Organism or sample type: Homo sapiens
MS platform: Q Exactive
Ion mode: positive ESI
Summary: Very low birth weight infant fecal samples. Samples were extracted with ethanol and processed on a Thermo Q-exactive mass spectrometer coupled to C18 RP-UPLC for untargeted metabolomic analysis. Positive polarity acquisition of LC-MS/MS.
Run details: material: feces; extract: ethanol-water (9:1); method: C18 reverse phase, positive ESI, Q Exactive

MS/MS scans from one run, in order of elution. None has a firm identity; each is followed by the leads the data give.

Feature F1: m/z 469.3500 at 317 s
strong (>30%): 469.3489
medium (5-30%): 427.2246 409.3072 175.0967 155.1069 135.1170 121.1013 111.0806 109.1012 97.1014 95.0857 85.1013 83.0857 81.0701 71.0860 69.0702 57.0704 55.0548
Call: Ranked ion formulas (unconfirmed): C27H49O6+ 0.19. Fragments with one fitting formula: 135.1170 C10H15+, 121.1013 C9H13+, 109.1012 C8H13+, 97.1014 C7H13+, 95.0857 C7H11+, 85.1013 C6H13+, 83.0857 C6H11+, 81.0701 C6H9+, 71.0860 C5H11+, 69.0702 C5H9+, 57.0704 C4H9+, 55.0548 C4H7+.

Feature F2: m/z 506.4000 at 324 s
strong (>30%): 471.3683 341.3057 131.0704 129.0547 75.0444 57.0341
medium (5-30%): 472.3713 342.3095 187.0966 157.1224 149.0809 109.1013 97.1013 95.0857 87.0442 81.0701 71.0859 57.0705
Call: Fragments with one fitting formula: 109.1013 C8H13+, 97.1013 C7H13+, 95.0857 C7H11+, 87.0442 C4H7O2+, 81.0701 C6H9+, 75.0444 C3H7O2+, 71.0859 C5H11+, 57.0705 C4H9+, 57.0341 C3H5O+.

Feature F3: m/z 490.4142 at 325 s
strong (>30%): 455.3727 [C27H51O5+ (loss of H2O + NH3)] 377.1893 321.1245 313.2734 [C19H37O3+] 185.1174 [C10H17O3+] 131.0704 [C6H11O3+] 125.0962 [C8H13O+] 109.1012 [C8H13+] 97.1014 [C7H13+] 95.0856 [C7H11+] 89.0598 85.1014 [C6H13+] 83.0859 [C6H11+] 81.0702 [C6H9+] 71.0859 [C5H11+] 69.0703 [C5H9+] 59.0497 [C3H7O+] 57.0704 [C4H9+]
Call: Best ion formula, uncertain: C27H56NO6+.
